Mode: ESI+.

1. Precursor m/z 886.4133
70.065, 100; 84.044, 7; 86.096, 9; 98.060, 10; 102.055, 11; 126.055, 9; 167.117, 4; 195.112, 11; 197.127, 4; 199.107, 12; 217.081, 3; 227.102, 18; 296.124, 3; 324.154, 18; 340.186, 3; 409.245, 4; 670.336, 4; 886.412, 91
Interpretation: Fragments with one fitting formula: 102.055 C4H8NO2+, 86.096 C5H12N+, 84.044 C4H6NO+, 70.065 C4H8N+. Commonly read as 70.065 (proline immonium), though other structures fit. No formula scored well. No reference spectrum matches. Elutes at 214 s.

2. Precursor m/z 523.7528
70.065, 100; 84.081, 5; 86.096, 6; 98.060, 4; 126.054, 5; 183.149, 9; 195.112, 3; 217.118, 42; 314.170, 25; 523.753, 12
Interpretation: Fragments with one fitting formula: 86.096 C5H12N+, 70.065 C4H8N+. Commonly read as 70.065 (proline immonium), though other structures fit. No formula scored well. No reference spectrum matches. Elutes at 214 s.

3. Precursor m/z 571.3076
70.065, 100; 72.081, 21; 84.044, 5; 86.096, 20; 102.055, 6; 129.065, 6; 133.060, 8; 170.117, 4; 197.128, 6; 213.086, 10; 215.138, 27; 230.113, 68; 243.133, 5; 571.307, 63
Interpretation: Fragments with one fitting formula: 129.065 C5H9N2O2+, 102.055 C4H8NO2+, 86.096 C5H12N+, 84.044 C4H6NO+, 72.081 C4H10N+, 70.065 C4H8N+. Commonly read as 86.096 (leucine or isoleucine immonium), 70.065 (proline immonium), though other structures fit. Tentative formulas, best first: C25H43N6O9+ (100% of fragment height). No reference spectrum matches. Elutes at 215 s.

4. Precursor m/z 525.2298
70.065, 64 = C4H8N+; 71.068, 8; 83.060, 4 = C4H7N2+; 86.096, 27 = C5H12N+; 93.045, 3; 110.071, 100 = C5H8N3+; 147.076, 5 = C5H11N2O3+; 183.149, 3; 209.103, 4; 217.118, 15 = C9H17N2O4+; 218.121, 8; 227.114, 8 = C9H15N4O3+; 244.128, 11 = C10H18N3O4+; 314.170, 7 = C14H24N3O5+; 315.173, 9; 525.229, 59 = C22H33N6O9+ (precursor)
Interpretation: C22H33N6O9+; most likely C22H32N6O9 as [M+H]+. No structure assigned. Confidence 0.76. Elutes at 215 s.

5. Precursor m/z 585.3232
70.065, 97 = C4H8N+; 72.081, 10 = C4H10N+; 84.044, 19 = C4H6NO+; 86.096, 15 = C5H12N+; 101.071, 15 = C4H9N2O+; 102.055, 4; 115.086, 17 = C5H11N2O+; 130.049, 3; 148.060, 6 = C5H10NO4+; 169.133, 6 = C9H17N2O+; 196.144, 4 = C10H18N3O+; 197.128, 7 = C10H17N2O2+; 198.123, 5 = C9H16N3O2+; 214.154, 3; 226.118, 24 = C10H16N3O3+; 339.201, 3; 585.322, 100 = C26H45N6O9+ (precursor)
Interpretation: [M+H]+ of C26H44N6O9; a weak lead is CC(C)CC(NC(=O)C(CCC(N)=O)NC(=O)C1CCCN1C(=O)C(N)C(C)C)C(=O)NC(CCC(=O)O)C(=O)O or something close to it. Likely class: Polypeptides. Confidence 0.52. Elutes at 216 s.
Ranked candidates for C26H44N6O9 [M+H]+: CC(C)CC(NC(=O)C(CCC(N)=O)NC(=O)C1CCCN1C(=O)C(N)C(C)C)C(=O)NC(CCC(=O)O)C(=O)O, p=0.36; none of these, p=0.64

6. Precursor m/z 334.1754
70.065, 100 = C4H8N+; 86.096, 4; 120.080, 5 = C8H10N+; 141.102, 16 = C7H13N2O+ (C10H11NO3 lost); 146.060, 3; 166.086, 3; 169.097, 17 = C8H13N2O2+ (C9H11NO2 lost); 188.070, 6 = C11H10NO2+ (C6H14N2O2 lost); 263.138, 25 = C14H19N2O3+ (C3H5NO lost); 334.175, 28 = C17H24N3O4+ (precursor)
Interpretation: Likely Ala-Pro-Phe, CC(N)C(=O)N1CCCC1C(=O)NC(Cc1ccccc1)C(=O)O or a close isomer (C17H23N3O4, [M+H]+). Likely class: Polypeptides. Confidence 0.75. Elutes at 216 s.
Ranked candidates for C17H23N3O4 [M+H]+: Ala-Pro-Phe, CC(N)C(=O)N1CCCC1C(=O)NC(Cc1ccccc1)C(=O)O, p=0.75; none of these, p=0.25

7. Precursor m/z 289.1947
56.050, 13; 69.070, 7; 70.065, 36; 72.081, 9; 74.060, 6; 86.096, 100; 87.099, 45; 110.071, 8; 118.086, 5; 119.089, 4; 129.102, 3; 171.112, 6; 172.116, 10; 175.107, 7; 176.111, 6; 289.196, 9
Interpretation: C13H26N3O4+; most likely C13H25N3O4 as [M+H]+. No structure assigned. Likely class: Polypeptides. The selected precursor is its M+1 isotope peak. Confidence 0.88. Elutes at 217 s.

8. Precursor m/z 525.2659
70.065, 100 = C4H8N+; 71.068, 5; 84.044, 3; 86.096, 25 = C5H12N+; 110.071, 51 = C5H8N3+; 130.049, 10 = C5H8NO3+; 147.076, 21 = C5H11N2O3+; 217.118, 8 = C9H17N2O4+; 218.121, 5; 244.128, 44 = C10H18N3O4+; 314.163, 4 = C21H20N3+; 315.166, 7 = C13H23N4O5+
Interpretation: C23H37N6O8+; most likely C23H36N6O8 as [M+H]+. No structure assigned. Likely class: Polypeptides. Confidence 0.88. Elutes at 217 s.
Ranked candidates for C23H36N6O8 [M+H]+: CC(C)CC(NC(=O)CNC(=O)C1CCC(=O)N1)C(=O)N1CCCC1C(=O)NC(CCC(N)=O)C(=O)O (in silico), p=0.09; CCC(C)C(NC(=O)CNC(=O)C1CCC(=O)N1)C(=O)N1CCCC1C(=O)NC(CCC(N)=O)C(=O)O (in silico), p=0.04; none of these, p=0.87

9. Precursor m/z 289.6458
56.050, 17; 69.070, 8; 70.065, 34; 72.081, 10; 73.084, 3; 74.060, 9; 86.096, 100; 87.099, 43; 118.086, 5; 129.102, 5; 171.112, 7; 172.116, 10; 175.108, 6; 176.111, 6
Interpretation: Fragments with one fitting formula: 86.096 C5H12N+, 74.060 C3H8NO+, 72.081 C4H10N+, 70.065 C4H8N+, 69.070 C5H9+, 56.050 C3H6N+. Commonly read as 86.096 (leucine or isoleucine immonium), 70.065 (proline immonium), though other structures fit. No formula scored well. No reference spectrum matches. Elutes at 217 s.

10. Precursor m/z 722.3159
70.065, 74 = C4H8N+; 84.044, 7 = C4H6NO+; 91.054, 5 = C7H7+; 98.060, 7 = C5H8NO+; 101.071, 9 = C4H9N2O+; 106.050, 6 = C3H8NO3+; 115.086, 13 = C5H11N2O+; 126.055, 5 = C6H8NO2+; 158.096, 5 = C11H12N+; 203.117, 9 = C12H15N2O+; 216.097, 9 = C8H14N3O4+; 217.081, 9 = C8H13N2O5+; 226.118, 16 = C10H16N3O3+; 267.115, 6; 328.164, 6; 331.160, 17; 428.212, 20; 722.314, 100 = C32H48N7O10S+ (precursor)
Interpretation: C32H48N7O10S+; most likely C32H47N7O10S as [M+H]+. No structure assigned. Likely class: Polypeptides. Confidence 0.88. Elutes at 218 s.
Ranked candidates for C32H47N7O10S [M+H]+: CS(=O)CCC(N)C(=O)NC(Cc1ccccc1)C(=O)N1CCCC1C(=O)N1CCCC1C(=O)NC(CCC(N)=O)C(=O)NC(CO)C(=O)O (in silico), p=0.19; none of these, p=0.81

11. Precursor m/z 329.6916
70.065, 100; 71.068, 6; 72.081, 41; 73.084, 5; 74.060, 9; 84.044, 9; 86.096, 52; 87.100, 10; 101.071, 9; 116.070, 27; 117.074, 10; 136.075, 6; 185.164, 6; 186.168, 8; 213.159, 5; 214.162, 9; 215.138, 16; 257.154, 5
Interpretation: Fragments with one fitting formula: 116.070 C5H10NO2+, 101.071 C4H9N2O+, 86.096 C5H12N+, 84.044 C4H6NO+, 74.060 C3H8NO+, 72.081 C4H10N+, 70.065 C4H8N+. Commonly read as 86.096 (leucine or isoleucine immonium), 70.065 (proline immonium), though other structures fit. No formula scored well. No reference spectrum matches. Elutes at 218 s.

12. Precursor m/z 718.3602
70.065, 96 = C4H8N+; 74.060, 4; 84.044, 4 = C4H6NO+; 86.096, 28 = C5H12N+; 116.070, 10 = C5H10NO2+; 155.081, 3; 171.112, 18 = C8H15N2O2+; 181.097, 37 = C9H13N2O2+; 187.144, 7 = C9H19N2O2+; 197.128, 4 = C10H17N2O2+; 199.107, 19 = C9H15N2O3+; 201.086, 8 = C8H13N2O4+; 215.138, 6 = C10H19N2O3+; 243.134, 4; 294.181, 5 = C15H24N3O3+; 500.272, 6; 530.281, 5; 718.359, 100 = C30H52N7O13+ (precursor)
Interpretation: C30H52N7O13+; most likely C30H51N7O13 as [M+H]+. No structure assigned. Confidence 0.76. Elutes at 219 s.

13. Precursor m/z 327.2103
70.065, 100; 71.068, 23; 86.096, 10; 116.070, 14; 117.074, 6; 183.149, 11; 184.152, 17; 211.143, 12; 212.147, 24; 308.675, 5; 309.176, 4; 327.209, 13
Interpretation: C16H28N3O4+; most likely C16H27N3O4 as [M+H]+. No structure assigned. The selected precursor is its M+1 isotope peak. Confidence 0.76. Elutes at 220 s.

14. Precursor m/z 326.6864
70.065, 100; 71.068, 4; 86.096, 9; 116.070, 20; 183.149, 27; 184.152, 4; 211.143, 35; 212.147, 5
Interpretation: Fragments with one fitting formula: 116.070 C5H10NO2+, 86.096 C5H12N+, 70.065 C4H8N+. Commonly read as 70.065 (proline immonium), though other structures fit. No formula scored well. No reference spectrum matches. Elutes at 220 s.

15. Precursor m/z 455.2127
56.050, 3; 70.065, 100 = C4H8N+; 72.081, 33 = C4H10N+; 84.044, 62 = C4H6NO+; 102.055, 48 = C4H8NO2+; 118.086, 18 = C5H12NO2+; 181.097, 34 = C9H13N2O2+; 183.112, 32 = C9H15N2O2+; 209.091, 19 = C10H13N2O3+; 229.118, 36 = C10H17N2O4+; 247.128, 40 = C10H19N2O5+; 338.133, 16 = C15H20N3O6+ (C5H11NO2 lost); 409.206, 8 = C19H29N4O6+ (CH2O2 lost); 437.202, 10 = C20H29N4O7+ (H2O lost); 455.211, 51 = C20H31N4O8+ (precursor)
Interpretation: C20H31N4O8+; most likely C20H30N4O8 as [M+H]+. No structure assigned. Likely class: Polypeptides. Confidence 0.87. Elutes at 221 s.
Ranked candidates for C20H32N4O9 [M+H-H2O]+: CC(C)C(NC(=O)C(CCC(=O)O)NC(=O)C1CCCN1C(=O)C(N)CCC(=O)O)C(=O)O (in silico), p=0.10; none of these, p=0.90

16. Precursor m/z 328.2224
70.065, 100 = C4H8N+; 72.081, 26 = C4H10N+; 86.096, 32 = C5H12N+; 116.070, 31 = C5H10NO2+; 183.149, 15 = C10H19N2O+ (C6H11NO3 lost); 185.164, 10 = C10H21N2O+ (C6H9NO3 lost); 197.128, 5 = C10H17N2O2+ (C6H13NO2 lost); 211.143, 10 = C11H19N2O2+ (C5H11NO2 lost); 213.160, 10 = C11H21N2O2+ (C5H9NO2 lost); 215.138, 5 = C10H19N2O3+ (C6H11NO lost); 229.154, 28 = C11H21N2O3+ (C5H9NO lost); 328.222, 31 = C16H30N3O4+ (precursor)
Interpretation: [M+H]+ of C16H29N3O4; a weak lead is Leu-Val-Pro, CC(C)CC(N)C(=O)NC(C(=O)N1CCCC1C(=O)O)C(C)C or something close to it. Likely class: Carboxylic acids and derivatives. Confidence 0.52. Elutes at 221 s.
Ranked candidates for C16H29N3O4 [M+H]+: Ile-Val-Pro, CCC(C)C(N)C(=O)NC(C(=O)N1CCCC1C(=O)O)C(C)C, p=0.14; Leu-Val-Pro, CC(C)CC(N)C(=O)NC(C(=O)N1CCCC1C(=O)O)C(C)C, p=0.06; Val-Ile-Pro, CCC(C)C(NC(=O)C(N)C(C)C)C(=O)N1CCCC1C(=O)O, p=0.06; none of these, p=0.74

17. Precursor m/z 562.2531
56.050, 7 = C3H6N+; 70.065, 100 = C4H8N+; 86.096, 15 = C5H12N+; 171.076, 12 = C7H11N2O3+; 183.149, 37 = C10H19N2O+; 211.143, 9 = C11H19N2O2+; 219.079, 6; 247.074, 3; 316.185, 33; 457.209, 8; 562.251, 39 = C23H40N5O9S+ (precursor)
Interpretation: C23H40N5O9S+; most likely C23H39N5O9S as [M+H]+. No structure assigned. Confidence 0.81. Elutes at 222 s.
Ranked candidates for C23H39N5O9S [M+H]+: CSCCC(NC(=O)C(N)CC(=O)O)C(=O)N1CCCC1C(=O)NC(CC(C)C)C(=O)NC(CO)C(=O)O (in silico), p=0.11; none of these, p=0.89

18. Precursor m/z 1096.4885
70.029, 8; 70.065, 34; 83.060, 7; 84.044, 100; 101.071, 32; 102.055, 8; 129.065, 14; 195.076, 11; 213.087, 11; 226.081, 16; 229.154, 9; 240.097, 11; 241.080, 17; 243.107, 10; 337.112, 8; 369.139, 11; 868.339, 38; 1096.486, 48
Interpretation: Fragments with one fitting formula: 129.065 C5H9N2O2+, 102.055 C4H8NO2+, 101.071 C4H9N2O+, 84.044 C4H6NO+, 83.060 C4H7N2+, 70.065 C4H8N+, 70.029 C3H4NO+. Commonly read as 84.044 (glutamate or glutamine fragment), 70.065 (proline immonium), though other structures fit. No formula scored well. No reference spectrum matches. Elutes at 222 s.

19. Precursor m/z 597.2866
70.065, 100 = C4H8N+; 84.044, 50 = C4H6NO+; 86.096, 8 = C5H12N+; 101.071, 28 = C4H9N2O+; 102.055, 4; 129.066, 4 = C5H9N2O2+; 167.081, 3; 181.096, 6 = C9H13N2O2+; 183.149, 5 = C10H19N2O+; 195.076, 5 = C9H11N2O3+; 209.092, 3; 213.086, 4; 229.154, 78 = C11H21N2O3+; 241.081, 7 = C10H13N2O5+; 369.138, 5; 579.275, 7 = C26H39N6O9+ (H2O lost); 597.285, 52 = C26H41N6O10+ (precursor)
Interpretation: C26H41N6O10+; most likely C26H40N6O10 as [M+H]+. No structure assigned. Confidence 0.82. Elutes at 223 s.

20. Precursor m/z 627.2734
70.065, 100 = C4H8N+; 84.044, 12 = C4H6NO+; 86.096, 100 = C5H12N+; 130.049, 17 = C5H8NO3+; 169.133, 8; 173.128, 35 = C8H17N2O2+; 183.149, 16; 197.129, 8; 199.071, 12; 201.123, 10; 211.144, 8; 216.098, 8; 217.117, 14; 227.066, 12; 244.092, 20 = C9H14N3O5+; 329.181, 12; 529.296, 8 = C23H41N6O8+ (H3PO4 lost); 627.272, 98 = C23H44N6O12P+ (precursor)
Interpretation: Best ion formula, uncertain: C23H44N6O12P+. A better scan would help confirm this. Confidence 0.72. Elutes at 223 s.

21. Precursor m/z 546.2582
56.050, 18 = C3H6N+; 61.011, 6 = C2H5S+; 70.065, 85 = C4H8N+; 72.081, 10 = C4H10N+; 84.044, 13 = C4H6NO+; 86.096, 49 = C5H12N+; 102.055, 8 = C4H8NO2+; 104.052, 42 = C4H10NS+; 153.102, 9 = C8H13N2O+; 181.097, 19 = C9H13N2O2+; 199.107, 7 = C9H15N2O3+; 201.105, 7 = C9H17N2OS+; 209.091, 13 = C10H13N2O3+; 217.136, 14 = C10H21N2OS+; 340.131, 14 = C15H22N3O4S+; 453.215, 7 = C21H33N4O5S+ (C2H7NO3 lost); 528.246, 9 = C23H38N5O7S+ (H2O lost); 546.257, 100 = C23H40N5O8S+ (precursor)
Interpretation: Best ion formula, uncertain: C23H40N5O8S+. Confidence 0.71. Elutes at 224 s.

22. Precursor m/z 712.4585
70.065, 100 = C4H8N+; 72.081, 11 = C4H10N+; 86.096, 6 = C5H12N+; 127.086, 6 = C6H11N2O+; 155.081, 5 = C7H11N2O2+; 169.133, 9 = C9H17N2O+; 197.128, 7 = C10H17N2O2+; 215.138, 28 = C10H19N2O3+; 229.154, 55 = C11H21N2O3+; 272.159, 4; 328.222, 61; 385.243, 38; 712.458, 8 = C34H62N7O9+ (precursor)
Interpretation: C34H62N7O9+; most likely C34H61N7O9 as [M+H]+. No structure assigned. Confidence 0.80. Elutes at 225 s.

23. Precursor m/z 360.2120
70.065, 100 = C4H8N+; 72.081, 14 = C4H10N+; 84.044, 7 = C4H6NO+; 86.096, 46 = C5H12N+; 102.055, 7 = C4H8NO2+; 116.070, 9 = C5H10NO2+; 118.086, 4; 120.080, 9 = C8H10N+; 169.076, 11 = C11H9N2+ (C5H21NO6 lost); 183.113, 6 = C9H15N2O2+ (C7H15NO4 lost); 201.123, 3; 215.138, 8 = C10H19N2O3+ (C6H11NO3 lost); 217.133, 12 = C13H17N2O+ (C3H13NO5 lost); 229.118, 9 = C10H17N2O4+ (C6H13NO2 lost); 243.133, 22 = C11H19N2O4+ (C5H11NO2 lost); 245.128, 15 = C14H17N2O2+ (C2H13NO4 lost); 247.131, 3; 263.138, 12 = C14H19N2O3+ (C2H11NO3 lost)
Interpretation: C16H30N3O6+; most likely C16H29N3O6 as [M+H]+. No structure assigned. Confidence 0.83. Elutes at 225 s.

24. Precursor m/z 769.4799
70.065, 100 = C4H8N+; 86.096, 13 = C5H12N+; 127.086, 24 = C6H11N2O+; 155.081, 20 = C7H11N2O2+; 169.133, 7 = C9H17N2O+; 215.138, 78 = C10H19N2O3+; 272.159, 16 = C12H22N3O4+; 385.243, 91; 769.480, 27 = C36H65N8O10+ (precursor)
Interpretation: Best ion formula, uncertain: C36H65N8O10+. Confidence 0.77. Elutes at 226 s.

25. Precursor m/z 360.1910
70.065, 100 = C4H8N+; 72.081, 17 = C4H10N+; 84.044, 4 = C4H6NO+; 86.096, 22 = C5H12N+; 102.055, 4; 116.070, 12 = C5H10NO2+; 120.080, 11 = C8H10N+; 169.075, 9 = C11H9N2+ (C8H17NO4 lost); 201.123, 4 = C9H17N2O3+ (C10H9NO lost); 215.138, 4; 217.133, 15 = C13H17N2O+ (C6H9NO3 lost); 229.117, 9 = C10H17N2O4+ (C9H9N lost); 243.133, 10 = C11H19N2O4+ (C8H7N lost); 245.127, 20 = C14H17N2O2+ (C5H9NO2 lost); 263.138, 9 = C14H19N2O3+ (C5H7NO lost); 360.187, 28 = C19H26N3O4+ (precursor)
Interpretation: Likely Pro-Phe-Pro, O=C(NC(Cc1ccccc1)C(=O)N1CCCC1C(=O)O)C1CCCN1 or a close isomer (C19H25N3O4, [M+H]+). Likely class: Polypeptides. Confidence 0.72. Elutes at 226 s.
Ranked candidates for C19H25N3O4 [M+H]+: Pro-Phe-Pro, O=C(NC(Cc1ccccc1)C(=O)N1CCCC1C(=O)O)C1CCCN1, p=0.72; Phe-Pro-Pro, NC(Cc1ccccc1)C(=O)N1CCCC1C(=O)N1CCCC1C(=O)O, p=0.05; none of these, p=0.23

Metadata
Species: Pseudomonas aeruginosa
Acquired on: Q Exactive
Study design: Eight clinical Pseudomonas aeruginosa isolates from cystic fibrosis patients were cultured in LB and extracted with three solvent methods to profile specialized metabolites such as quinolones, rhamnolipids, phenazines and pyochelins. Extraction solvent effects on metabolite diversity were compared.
Run details: health: cystic fibrosis clinical isolate; material: culture; extract: ethyl acetate then methanol; medium: Lysogeny Broth (LB); strain: isolate VVP77
Data set: P aeruginosa specialized metabolome
Repository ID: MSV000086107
